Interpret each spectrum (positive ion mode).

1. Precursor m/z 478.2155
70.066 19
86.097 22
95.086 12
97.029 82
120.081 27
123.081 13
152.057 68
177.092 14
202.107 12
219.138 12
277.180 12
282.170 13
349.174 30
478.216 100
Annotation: Neutral losses: C5H7NO3 to 349.174. Small ions: 123.081 C8H11O+, 120.081 C8H10N+, 97.029 C5H5O2+, 95.086 C7H11+, 86.097 C5H12N+, 70.066 C4H8N+. No confident formula. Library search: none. Observed at 10.6 min.

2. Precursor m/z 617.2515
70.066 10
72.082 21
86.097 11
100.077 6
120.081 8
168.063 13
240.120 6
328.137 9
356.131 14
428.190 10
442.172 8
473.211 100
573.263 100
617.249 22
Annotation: Neutral losses: CO2 to 573.263. Small ions: 120.081 C8H10N+, 86.097 C5H12N+, 72.082 C4H10N+, 70.066 C4H8N+. No confident formula. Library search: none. Observed at 10.7 min.

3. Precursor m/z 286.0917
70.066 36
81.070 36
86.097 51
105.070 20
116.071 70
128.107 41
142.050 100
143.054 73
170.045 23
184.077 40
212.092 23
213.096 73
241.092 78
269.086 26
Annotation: Neutral losses: C2H2O3 to 212.092. Small ions: 170.045 C7H8NO4+, 142.050 C6H8NO3+, 128.107 C7H14NO+, 116.071 C5H10NO2+, 105.070 C8H9+, 86.097 C5H12N+, 81.070 C6H9+, 70.066 C4H8N+. No confident formula. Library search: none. Observed at 10.3 min.

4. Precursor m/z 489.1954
70.066 100 C4H8N+
86.097 14 C5H12N+
116.071 64 C5H10NO2+
120.081 6 C8H10N+
183.077 6 C8H11N2O3+
199.071 11 C8H11N2O4+
227.066 29 C9H11N2O5+
315.168 5
346.140 9 C17H20N3O5+
347.101 5
388.140 11 C20H22NO7+
444.349 6
Annotation: Likely formula C23H28N4O8 ([M+H]+, ion C23H29N4O8+). Observed at 10.3 min.
Chance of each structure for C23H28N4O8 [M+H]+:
O=C(O)CC(NC(=O)C1CCC(=O)N1)C(=O)NC(Cc1ccccc1)C(=O)N1CCCC1C(=O)O (in silico): 0.13
none of these: 0.87

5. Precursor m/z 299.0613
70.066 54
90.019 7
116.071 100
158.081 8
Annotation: Small ions: 70.066 C4H8N+. Formula candidates: C12H16N2O3PS+, score 0.67. If right, neutral C12H15N2O3PS, [M+H]+. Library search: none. Observed at 10.3 min.

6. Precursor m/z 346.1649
81.071 19 C6H9+
86.097 35 C5H12N+
108.081 40 C7H10N+
109.085 20
120.081 23 C8H10N+
136.076 17 C8H10NO+
153.062 18
204.066 28 C11H10NO3+
205.069 34
222.076 75 C11H12NO4+
223.079 100
250.071 28 C12H12NO5+ (C7H12 lost)
251.075 52
329.162 27 C19H23NO4+•
Annotation: Tentative composition C19H24NO5+. This ion alone may not settle the call. Observed at 10.6 min.

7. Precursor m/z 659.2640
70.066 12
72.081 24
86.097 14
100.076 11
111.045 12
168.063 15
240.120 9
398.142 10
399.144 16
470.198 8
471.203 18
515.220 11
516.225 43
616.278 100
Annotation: Small ions: 111.045 C6H7O2+, 100.076 C5H10NO+, 86.097 C5H12N+, 72.081 C4H10N+, 70.066 C4H8N+. No confident formula. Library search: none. Observed at 10.5 min.

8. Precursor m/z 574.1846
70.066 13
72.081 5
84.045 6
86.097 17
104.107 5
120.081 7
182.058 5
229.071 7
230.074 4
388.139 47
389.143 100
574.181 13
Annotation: Small ions: 120.081 C8H10N+, 86.097 C5H12N+, 84.045 C4H6NO+, 72.081 C4H10N+. No confident formula. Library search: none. Observed at 9.9 min.

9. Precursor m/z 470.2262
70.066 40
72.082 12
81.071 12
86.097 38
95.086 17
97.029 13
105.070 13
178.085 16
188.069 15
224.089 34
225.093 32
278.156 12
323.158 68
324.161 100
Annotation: Small ions: 105.070 C8H9+, 97.029 C5H5O2+, 95.086 C7H11+, 86.097 C5H12N+. No confident formula. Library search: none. Observed at 10.6 min.

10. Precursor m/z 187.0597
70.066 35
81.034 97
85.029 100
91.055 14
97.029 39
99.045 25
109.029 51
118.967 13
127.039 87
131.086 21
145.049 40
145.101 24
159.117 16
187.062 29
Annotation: Neutral losses: C2H2O to 145.049, C2H4O2 to 127.039. Small ions: 127.039 C6H7O3+, 109.029 C6H5O2+, 99.045 C5H7O2+, 97.029 C5H5O2+, 85.029 C4H5O2+, 81.034 C5H5O+. No confident formula. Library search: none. Observed at 10.1 min.

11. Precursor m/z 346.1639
70.066 33
86.097 68
105.071 26 C8H9+
120.081 24
134.061 22
152.057 30
153.061 23
162.056 27 C9H8NO2+
188.071 34 C11H10NO2+
190.086 100 C11H12NO2+
222.076 42 C11H12NO4+
223.080 35
249.049 33
251.076 26
Annotation: Tentative composition C19H24NO5+. The call may need more than this one scan. Observed at 10.2 min.

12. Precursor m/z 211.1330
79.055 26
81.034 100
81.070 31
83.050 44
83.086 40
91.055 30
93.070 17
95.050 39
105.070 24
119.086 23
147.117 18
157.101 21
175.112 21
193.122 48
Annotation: Neutral losses: H2O to 193.122, 2 H2O to 175.112, 3 H2O to 157.101, CH2O2 + H2O to 147.117. Small ions: 147.117 C11H15+, 119.086 C9H11+, 105.070 C8H9+, 95.050 C6H7O+, 93.070 C7H9+, 91.055 C7H7+, 83.086 C6H11+, 83.050 C5H7O+, 81.070 C6H9+, 81.034 C5H5O+, 79.055 C6H7+. No confident formula. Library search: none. Observed at 10.2 min.

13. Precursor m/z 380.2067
93.070 42 C7H9+
95.086 40 C7H11+
97.065 39 C6H9O+
112.040 36 C5H6NO2+
123.081 58 C8H11O+
138.019 93 C6H4NO3+
138.091 39 C8H12NO+
154.050 72 C7H8NO3+
156.029 48 C6H6NO4+
232.097 100 C13H14NO3+
240.123 41 C12H18NO4+
242.102 71 C11H16NO5+
318.170 38 C18H24NO4+ (C2H6O2 lost)
364.175 69
Annotation: Likely formula C20H29NO6 ([M+H]+, ion C20H30NO6+). Observed at 9.9 min.

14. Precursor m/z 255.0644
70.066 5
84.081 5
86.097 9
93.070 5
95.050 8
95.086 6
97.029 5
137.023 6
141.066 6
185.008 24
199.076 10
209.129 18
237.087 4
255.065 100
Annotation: Small ions: 141.066 C6H9N2O2+, 97.029 C5H5O2+, 95.086 C7H11+, 95.050 C6H7O+, 93.070 C7H9+, 86.097 C5H12N+, 84.081 C5H10N+, 70.066 C4H8N+. No confident formula. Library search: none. Observed at 10.4 min.

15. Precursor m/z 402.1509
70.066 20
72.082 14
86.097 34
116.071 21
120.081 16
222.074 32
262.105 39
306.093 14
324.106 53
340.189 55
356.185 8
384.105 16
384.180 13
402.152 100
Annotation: Neutral losses: C6H6 to 324.106. Small ions: 120.081 C8H10N+, 116.071 C5H10NO2+, 86.097 C5H12N+. No confident formula. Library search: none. Observed at 10.1 min.

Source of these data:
Mass spectrometer: Q Exactive
Study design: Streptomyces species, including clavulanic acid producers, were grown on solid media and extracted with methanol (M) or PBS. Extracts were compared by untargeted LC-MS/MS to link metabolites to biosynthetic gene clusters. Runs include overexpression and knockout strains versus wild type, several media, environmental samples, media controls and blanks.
Run type: medium control
Medium: SY
Extract: PBS
Title: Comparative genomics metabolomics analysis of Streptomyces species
